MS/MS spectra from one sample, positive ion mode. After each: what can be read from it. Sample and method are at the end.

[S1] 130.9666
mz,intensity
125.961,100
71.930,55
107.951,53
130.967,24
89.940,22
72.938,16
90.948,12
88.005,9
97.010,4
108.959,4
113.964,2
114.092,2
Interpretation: Likely inorganic or metal-containing ion. Eluted at 316 s.

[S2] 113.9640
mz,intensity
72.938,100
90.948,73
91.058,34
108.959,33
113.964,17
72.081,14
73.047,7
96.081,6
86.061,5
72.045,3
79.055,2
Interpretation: Reads as iron adduct ion (FeC2H4NO+). Eluted at 318 s.

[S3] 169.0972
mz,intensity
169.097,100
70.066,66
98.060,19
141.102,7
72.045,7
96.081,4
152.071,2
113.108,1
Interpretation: [M+H]+ of C8H12N2O2, probably Cyclo(-Ala-Pro), CC1N=C(O)C2CCCN2C1=O. Class: Carboxylic acids and derivatives. Eluted at 319 s.
Fragment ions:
70.066 = C4H8N+ pyrrolinium (proline/pyrrolidine immonium)
72.045 = C3H6NO+ (loss of C5H7NO)
96.081 = C6H10N+ (loss of C2H3NO2)
98.060 = C5H8NO+ (loss of C3H5NO)
141.102 = C7H13N2O+ (loss of CO)
169.097 = C8H13N2O2+ (precursor)
Candidates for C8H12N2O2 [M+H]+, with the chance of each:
Cyclo(-Ala-Pro), CC1N=C(O)C2CCCN2C1=O (0.71)
other (0.29)

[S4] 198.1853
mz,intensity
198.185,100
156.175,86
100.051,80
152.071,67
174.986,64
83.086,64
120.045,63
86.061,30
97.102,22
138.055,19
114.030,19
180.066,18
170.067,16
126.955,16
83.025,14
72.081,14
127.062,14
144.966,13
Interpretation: Likely formula C12H23NO ([M+H]+, ion C12H24NO+). Eluted at 319 s.

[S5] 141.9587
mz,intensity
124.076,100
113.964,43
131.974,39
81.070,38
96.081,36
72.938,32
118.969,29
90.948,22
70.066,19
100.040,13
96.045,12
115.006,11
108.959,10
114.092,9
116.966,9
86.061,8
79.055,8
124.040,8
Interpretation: Mass differences fit CO to 113.964. Eluted at 320 s.

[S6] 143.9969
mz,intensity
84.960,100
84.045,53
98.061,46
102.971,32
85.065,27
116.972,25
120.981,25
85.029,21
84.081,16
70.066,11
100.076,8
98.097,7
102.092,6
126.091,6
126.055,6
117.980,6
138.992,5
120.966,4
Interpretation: No confident match or formula. Eluted at 321 s.

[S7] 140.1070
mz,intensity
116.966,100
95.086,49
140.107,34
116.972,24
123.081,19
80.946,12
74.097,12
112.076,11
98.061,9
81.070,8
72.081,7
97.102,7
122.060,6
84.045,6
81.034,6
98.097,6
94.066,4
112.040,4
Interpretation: Ion formula C8H14NO+; adduct and structure open. Eluted at 322 s.

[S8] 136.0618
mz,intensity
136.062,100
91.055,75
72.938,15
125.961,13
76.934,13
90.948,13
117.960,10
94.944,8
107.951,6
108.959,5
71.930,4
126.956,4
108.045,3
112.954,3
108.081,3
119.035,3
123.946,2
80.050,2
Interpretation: Best ion formula, uncertain: C5H6N5+. Eluted at 323 s.

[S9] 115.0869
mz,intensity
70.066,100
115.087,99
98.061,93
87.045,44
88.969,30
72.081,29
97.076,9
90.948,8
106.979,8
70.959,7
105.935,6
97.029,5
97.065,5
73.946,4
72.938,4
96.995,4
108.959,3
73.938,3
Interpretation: Likely formula C5H10N2O ([M+H]+, ion C5H11N2O+). Eluted at 324 s.
Fragment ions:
70.066 = C4H8N+ (loss of CH3NO)
72.081 = C4H10N+ (loss of HNCO)
97.076 = C5H9N2+ (loss of H2O)
98.061 = C5H8NO+ (loss of NH3)
115.087 = C5H11N2O+ (precursor)
Candidates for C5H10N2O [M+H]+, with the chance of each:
1,3-diazepan-2-one, O=C1NCCCCN1 (0.16)
pyrrolidine-1-carboxamide, NC(=O)N1CCCC1 (0.08)
other (0.76)

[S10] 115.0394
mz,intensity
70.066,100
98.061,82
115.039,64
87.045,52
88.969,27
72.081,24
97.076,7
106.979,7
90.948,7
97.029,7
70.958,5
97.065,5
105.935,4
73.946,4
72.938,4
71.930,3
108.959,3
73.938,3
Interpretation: Mass differences fit CO to 87.045. Low-mass fragments fit 97.029 C5H5O2+, 87.045 C4H7O2+. Eluted at 325 s.

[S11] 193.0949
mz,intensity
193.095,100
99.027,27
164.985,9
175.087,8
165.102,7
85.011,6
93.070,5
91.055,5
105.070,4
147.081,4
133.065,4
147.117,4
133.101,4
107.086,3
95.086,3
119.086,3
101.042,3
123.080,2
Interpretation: Low-mass fragments fit 123.080 C8H11O+, 93.070 C7H9+. Eluted at 326 s.

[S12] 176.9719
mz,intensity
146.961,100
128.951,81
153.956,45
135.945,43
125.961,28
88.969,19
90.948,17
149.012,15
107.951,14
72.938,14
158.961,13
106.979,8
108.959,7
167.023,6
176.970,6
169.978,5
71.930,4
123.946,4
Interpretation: Likely inorganic or metal-containing ion. Eluted at 327 s.

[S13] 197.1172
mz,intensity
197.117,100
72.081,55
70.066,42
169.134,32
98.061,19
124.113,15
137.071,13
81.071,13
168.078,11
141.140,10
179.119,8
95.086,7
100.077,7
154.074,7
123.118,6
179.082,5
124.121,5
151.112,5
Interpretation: Mass differences fit C2H2O3 to 123.118. Low-mass fragments fit 151.112 C10H15O+, 137.071 C7H9N2O+, 124.113 C8H14N+. Eluted at 328 s.

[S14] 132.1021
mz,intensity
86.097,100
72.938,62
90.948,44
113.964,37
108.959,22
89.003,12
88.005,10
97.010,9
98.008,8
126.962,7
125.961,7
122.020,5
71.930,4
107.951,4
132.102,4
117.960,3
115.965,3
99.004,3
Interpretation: Likely formula C6H13NO2 ([M+H]+, ion C6H14NO2+). Much of the strong signal is not assigned to this ion. Eluted at 330 s.

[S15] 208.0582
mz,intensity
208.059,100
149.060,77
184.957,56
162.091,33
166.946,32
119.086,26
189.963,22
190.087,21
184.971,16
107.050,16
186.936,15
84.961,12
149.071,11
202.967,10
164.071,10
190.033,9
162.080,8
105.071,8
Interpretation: Ion formula C8H11NNaO4+; adduct and structure open. Another ion of the same compound would help confirm this. Much of the strong signal is not assigned to this ion. Eluted at 330 s.

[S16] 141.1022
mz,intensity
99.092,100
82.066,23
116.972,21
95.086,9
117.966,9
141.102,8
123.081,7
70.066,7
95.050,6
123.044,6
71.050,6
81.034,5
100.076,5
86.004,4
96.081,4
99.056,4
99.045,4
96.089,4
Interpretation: Likely formula C7H12N2O ([M+H]+, ion C7H13N2O+). Eluted at 331 s.
Fragment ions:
70.066 = C4H8N+ (loss of C3H5NO)
71.050 = C4H7O+ (loss of C3H6N2)
81.034 = C5H5O+ (loss of C2H8N2)
82.066 = C5H8N+ (loss of C2H5NO)
95.050 = C6H7O+ (loss of CH6N2)
96.081 = C6H10N+ (loss of CH3NO)
99.056 = C4H7N2O+ (loss of C3H6)
99.092 = C5H11N2+ (loss of C2H2O)
100.076 = C5H10NO+ (loss of C2H3N)
141.102 = C7H13N2O+ (precursor)
Candidates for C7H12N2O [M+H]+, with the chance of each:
N-(4-cyanobutyl)acetamide, CC(=O)NCCCCC#N (0.45)
other (0.55)

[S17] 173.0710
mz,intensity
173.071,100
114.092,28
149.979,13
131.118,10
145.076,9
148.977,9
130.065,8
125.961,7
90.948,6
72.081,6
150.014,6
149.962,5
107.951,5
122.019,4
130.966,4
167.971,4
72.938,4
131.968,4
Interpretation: Best ion formula, uncertain: C10H9N2O+. The call may need more than this one scan. Eluted at 331 s.

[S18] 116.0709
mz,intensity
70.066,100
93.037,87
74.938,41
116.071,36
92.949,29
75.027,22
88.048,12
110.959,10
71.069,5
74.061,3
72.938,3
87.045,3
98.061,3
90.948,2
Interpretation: Likely formula C5H9NO2 ([M+H]+, ion C5H10NO2+). Much of the strong signal is not assigned to this ion. Eluted at 333 s.

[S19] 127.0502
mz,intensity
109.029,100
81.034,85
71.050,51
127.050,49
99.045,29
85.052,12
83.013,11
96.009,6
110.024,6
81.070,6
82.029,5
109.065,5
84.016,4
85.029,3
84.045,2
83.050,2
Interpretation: Ion formula C5H7N2O2+; adduct and structure open. Eluted at 333 s.

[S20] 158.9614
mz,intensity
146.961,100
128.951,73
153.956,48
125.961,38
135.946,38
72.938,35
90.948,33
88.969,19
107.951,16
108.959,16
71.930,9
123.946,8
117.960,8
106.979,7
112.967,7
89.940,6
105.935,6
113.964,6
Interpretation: Likely inorganic or metal-containing ion. Eluted at 334 s.

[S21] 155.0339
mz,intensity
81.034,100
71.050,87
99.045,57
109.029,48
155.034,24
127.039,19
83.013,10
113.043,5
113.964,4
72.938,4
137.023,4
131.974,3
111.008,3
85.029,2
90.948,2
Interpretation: [M+H]+ of C7H6O4; best candidate, uncertain: patulin, O=C1C=C2C(=CCOC2O)O1. Eluted at 336 s.
Fragment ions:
71.050 = C4H7O+ (loss of C3O3)
81.034 = C5H5O+ (loss of C2H2O3)
83.013 = C4H3O2+ (loss of C3H4O2)
99.045 = C5H7O2+ (loss of C2O2)
109.029 = C6H5O2+ (loss of CH2O2)
127.039 = C6H7O3+ (loss of CO)
155.034 = C7H7O4+ (precursor)
Candidates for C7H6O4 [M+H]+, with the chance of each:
patulin, O=C1C=C2C(=CCOC2O)O1 (0.51)
neopatulin, O=C1C=C2COC(O)C=C2O1 (0.06)
other (0.43)

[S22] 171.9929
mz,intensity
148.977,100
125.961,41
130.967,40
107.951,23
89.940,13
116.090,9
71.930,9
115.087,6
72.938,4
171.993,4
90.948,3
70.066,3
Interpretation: Likely inorganic or metal-containing ion. Eluted at 336 s.

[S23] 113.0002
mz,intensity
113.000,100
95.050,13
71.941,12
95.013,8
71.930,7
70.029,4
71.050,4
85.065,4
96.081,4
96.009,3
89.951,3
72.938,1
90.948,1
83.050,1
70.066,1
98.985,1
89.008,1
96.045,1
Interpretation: Best ion formula, uncertain: CH6O4P+. Eluted at 338 s.

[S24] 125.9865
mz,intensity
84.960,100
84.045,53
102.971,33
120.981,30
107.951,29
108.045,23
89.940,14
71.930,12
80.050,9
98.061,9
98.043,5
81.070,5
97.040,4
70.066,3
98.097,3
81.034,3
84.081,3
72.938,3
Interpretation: Reads as calcium adduct ion (CaC3H4NO2+). Eluted at 339 s.

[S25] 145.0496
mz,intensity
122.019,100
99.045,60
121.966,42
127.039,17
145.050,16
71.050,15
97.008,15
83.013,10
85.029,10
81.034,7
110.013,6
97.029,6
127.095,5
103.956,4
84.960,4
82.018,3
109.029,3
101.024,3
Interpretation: Ion formula C6H9O4+; adduct and structure open. Another ion of the same compound would help confirm this. Much of the strong signal is not assigned to this ion. Eluted at 340 s.

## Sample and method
Source: Streptomyces scabiei
Acquired on: Q Exactive
This injection: extract: ethyl acetate; genotype: wild type; medium: modified YMS agar; strain: 87.22
Dataset: Streptomyces scabiei 87.22 MYMm/YMSm/OBA positive and negative ionization mode
